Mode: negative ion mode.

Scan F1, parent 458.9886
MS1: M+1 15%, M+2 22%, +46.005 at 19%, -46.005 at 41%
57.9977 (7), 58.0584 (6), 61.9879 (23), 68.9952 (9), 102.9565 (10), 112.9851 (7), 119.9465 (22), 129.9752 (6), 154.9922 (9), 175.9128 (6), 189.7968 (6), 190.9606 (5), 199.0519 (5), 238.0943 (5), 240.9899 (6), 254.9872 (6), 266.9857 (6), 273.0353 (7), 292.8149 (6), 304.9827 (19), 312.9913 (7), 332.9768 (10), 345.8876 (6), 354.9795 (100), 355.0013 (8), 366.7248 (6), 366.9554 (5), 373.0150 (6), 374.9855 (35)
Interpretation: Reads as inorganic or metal-containing ion. (p = 0.80). Eluted at 9.4 min. Collision energy 35.

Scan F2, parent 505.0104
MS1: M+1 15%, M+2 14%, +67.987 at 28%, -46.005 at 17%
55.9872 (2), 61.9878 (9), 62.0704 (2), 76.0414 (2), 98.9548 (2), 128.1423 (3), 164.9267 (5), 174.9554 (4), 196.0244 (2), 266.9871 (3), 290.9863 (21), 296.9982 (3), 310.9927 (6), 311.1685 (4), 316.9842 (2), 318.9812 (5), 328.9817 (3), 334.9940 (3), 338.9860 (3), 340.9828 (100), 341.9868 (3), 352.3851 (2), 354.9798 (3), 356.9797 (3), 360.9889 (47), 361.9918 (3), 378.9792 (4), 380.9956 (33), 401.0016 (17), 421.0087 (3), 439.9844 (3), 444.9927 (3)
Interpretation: Reads as inorganic or metal-containing ion. (p = 0.80). Eluted at 9.4 min. Collision energy 35.

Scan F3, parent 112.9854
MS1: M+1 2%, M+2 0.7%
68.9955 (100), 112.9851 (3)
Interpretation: [M-H]- of C2HF3O2, probably Trifluoroacetic acid, O=C(O)C(F)(F)F. (p = 0.81). Eluted at 9.4 min. Collision energy 35.
Annotated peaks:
m/z 112.9851 C2F3O2- (precursor)
m/z 68.9955 CF3- loss of CO2
Candidates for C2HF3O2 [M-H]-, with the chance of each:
Trifluoroacetic acid, O=C(O)C(F)(F)F, p=0.81
not listed, p=0.19

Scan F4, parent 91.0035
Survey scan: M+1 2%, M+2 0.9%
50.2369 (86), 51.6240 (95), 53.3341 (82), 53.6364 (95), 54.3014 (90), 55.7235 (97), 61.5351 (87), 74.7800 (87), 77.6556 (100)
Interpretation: Reads as inorganic or metal-containing ion. A better scan would help confirm this. (p = 0.78). Eluted at 9.4 min. Collision energy 35.

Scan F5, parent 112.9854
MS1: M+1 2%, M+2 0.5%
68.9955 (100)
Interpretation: [M-H]- of C2HF3O2, probably Trifluoroacetic acid, O=C(O)C(F)(F)F. Class: Carboxylic acids and derivatives. (p = 0.81). Eluted at 9.5 min. Collision energy 35.
Annotated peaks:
m/z 68.9955 CF3- loss of CO2
Candidates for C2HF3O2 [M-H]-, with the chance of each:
Trifluoroacetic acid, O=C(O)C(F)(F)F, p=0.81
not listed, p=0.19

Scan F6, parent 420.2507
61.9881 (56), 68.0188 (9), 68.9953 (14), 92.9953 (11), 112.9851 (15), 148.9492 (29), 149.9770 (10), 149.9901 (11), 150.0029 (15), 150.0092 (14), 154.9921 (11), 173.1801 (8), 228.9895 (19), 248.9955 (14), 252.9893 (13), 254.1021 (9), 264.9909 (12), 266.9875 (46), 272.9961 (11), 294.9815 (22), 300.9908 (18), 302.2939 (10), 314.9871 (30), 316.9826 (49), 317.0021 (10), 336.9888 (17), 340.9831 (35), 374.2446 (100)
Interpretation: Best ion formula, uncertain: C22H34N3O5-. Much of the strong signal is not assigned to this ion. The spectrum may be mixed. Eluted at 9.5 min. Collision energy 35.

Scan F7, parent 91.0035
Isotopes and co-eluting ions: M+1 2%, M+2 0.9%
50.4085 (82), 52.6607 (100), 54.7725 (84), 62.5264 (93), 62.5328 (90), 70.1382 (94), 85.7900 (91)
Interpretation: Reads as inorganic or metal-containing ion. A better scan would help confirm this. (p = 0.78). Eluted at 9.5 min. Collision energy 35.

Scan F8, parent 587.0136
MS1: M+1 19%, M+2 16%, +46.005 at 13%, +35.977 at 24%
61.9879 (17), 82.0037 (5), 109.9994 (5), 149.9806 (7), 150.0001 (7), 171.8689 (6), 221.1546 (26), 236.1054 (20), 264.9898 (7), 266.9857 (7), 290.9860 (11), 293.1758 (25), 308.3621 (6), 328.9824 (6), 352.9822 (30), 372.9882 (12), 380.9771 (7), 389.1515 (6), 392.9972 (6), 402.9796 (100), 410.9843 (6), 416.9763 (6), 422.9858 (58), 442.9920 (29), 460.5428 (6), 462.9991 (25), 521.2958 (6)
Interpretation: Reads as inorganic or metal-containing ion. (p = 0.80). Eluted at 9.5 min. Collision energy 35.

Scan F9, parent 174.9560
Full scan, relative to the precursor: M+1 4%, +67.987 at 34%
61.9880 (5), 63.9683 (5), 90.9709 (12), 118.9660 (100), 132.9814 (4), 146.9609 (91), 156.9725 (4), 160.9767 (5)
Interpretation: Probably not a sample metabolite as such: calcium adduct ion, CaC3H3O6-. (p = 0.89). Eluted at 9.5 min. Collision energy 35.

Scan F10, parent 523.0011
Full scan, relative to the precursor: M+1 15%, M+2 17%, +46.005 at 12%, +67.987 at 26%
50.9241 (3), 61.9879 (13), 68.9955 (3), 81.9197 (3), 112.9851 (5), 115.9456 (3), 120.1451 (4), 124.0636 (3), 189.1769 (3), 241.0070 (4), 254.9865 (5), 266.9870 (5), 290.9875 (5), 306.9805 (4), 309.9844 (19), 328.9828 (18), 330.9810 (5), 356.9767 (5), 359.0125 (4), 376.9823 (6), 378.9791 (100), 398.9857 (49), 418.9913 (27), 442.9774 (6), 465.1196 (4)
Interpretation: Reads as inorganic or metal-containing ion. (p = 0.80). Eluted at 9.6 min. Collision energy 35.

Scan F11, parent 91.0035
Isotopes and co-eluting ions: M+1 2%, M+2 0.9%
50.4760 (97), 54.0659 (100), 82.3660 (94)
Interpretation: Reads as inorganic or metal-containing ion. A better scan would help confirm this. (p = 0.78). Eluted at 9.6 min. Collision energy 35.

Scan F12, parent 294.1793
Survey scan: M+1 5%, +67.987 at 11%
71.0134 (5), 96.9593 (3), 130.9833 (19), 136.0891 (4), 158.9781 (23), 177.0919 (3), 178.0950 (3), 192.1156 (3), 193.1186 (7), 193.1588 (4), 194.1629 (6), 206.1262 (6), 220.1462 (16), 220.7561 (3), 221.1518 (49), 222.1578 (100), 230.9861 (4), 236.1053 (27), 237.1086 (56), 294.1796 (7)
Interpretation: The ion is C17H25O4-. The selected precursor is its M+1 isotope peak. Eluted at 9.6 min. Collision energy 35.

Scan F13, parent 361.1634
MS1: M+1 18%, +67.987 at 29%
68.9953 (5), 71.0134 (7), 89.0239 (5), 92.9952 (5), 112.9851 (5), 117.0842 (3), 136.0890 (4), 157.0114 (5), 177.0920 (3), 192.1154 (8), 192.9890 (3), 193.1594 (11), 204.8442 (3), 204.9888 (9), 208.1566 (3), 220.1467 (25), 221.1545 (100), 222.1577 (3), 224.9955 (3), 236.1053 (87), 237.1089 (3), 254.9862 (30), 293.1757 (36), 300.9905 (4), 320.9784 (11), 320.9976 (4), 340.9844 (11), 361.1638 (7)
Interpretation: Tentatively CC(C)(C)C1=CC(O)(CCC(=O)O)C=C(C(C)(C)C)C1=O (C17H26O4, [M-H+HCOONa]-). This ion alone may not settle the call. (p = 0.64). Eluted at 9.6 min. Collision energy 35.
Annotated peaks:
m/z 361.1638 C18H26NaO6- (precursor)
m/z 293.1757 C17H25O4- loss of CHNaO2
m/z 236.1053 C13H16O4-•
m/z 221.1545 C14H21O2-
m/z 220.1467 C14H20O2-•
m/z 193.1594 C13H21O-
m/z 157.0114 C4H6NaO5-
m/z 112.9851 C2H2NaO4-
m/z 92.9952 C3H2NaO2-
m/z 89.0239 C3H5O3-
m/z 71.0134 C3H3O2-
m/z 68.9953 CH2NaO2-

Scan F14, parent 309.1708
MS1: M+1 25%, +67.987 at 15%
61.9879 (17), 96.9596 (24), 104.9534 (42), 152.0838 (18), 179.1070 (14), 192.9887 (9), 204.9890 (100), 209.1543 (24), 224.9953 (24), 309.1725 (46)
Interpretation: Best ion formula, uncertain: C17H25O5-. The call may need more than this one scan. Much of the strong signal is not assigned to this ion. Eluted at 9.6 min. Collision energy 35.

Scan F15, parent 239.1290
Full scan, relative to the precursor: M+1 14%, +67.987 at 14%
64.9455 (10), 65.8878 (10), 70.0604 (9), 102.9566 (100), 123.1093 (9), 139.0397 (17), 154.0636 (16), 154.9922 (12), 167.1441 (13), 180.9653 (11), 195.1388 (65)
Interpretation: Best ion formula, uncertain: C13H19O4-. The call may need more than this one scan. Much of the strong signal is not assigned to this ion. Eluted at 9.6 min. Collision energy 35.

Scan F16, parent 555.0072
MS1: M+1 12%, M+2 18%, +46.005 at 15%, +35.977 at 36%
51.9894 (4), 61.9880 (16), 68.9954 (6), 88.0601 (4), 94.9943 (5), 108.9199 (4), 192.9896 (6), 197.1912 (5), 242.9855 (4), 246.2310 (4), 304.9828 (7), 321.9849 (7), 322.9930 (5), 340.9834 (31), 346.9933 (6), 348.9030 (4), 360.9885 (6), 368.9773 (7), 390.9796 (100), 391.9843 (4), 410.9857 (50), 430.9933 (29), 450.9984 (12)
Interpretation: Reads as inorganic or metal-containing ion. (p = 0.80). Eluted at 9.6 min. Collision energy 35.

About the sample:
Species: Vibrio cholerae
Mass spectrometer: Thermo Fusion Orbitrap
Sample metadata: material: bacterial cells; strain: N16961 background; method: rp neg; factor: mutanat; sample source: Bacterial origin
Project: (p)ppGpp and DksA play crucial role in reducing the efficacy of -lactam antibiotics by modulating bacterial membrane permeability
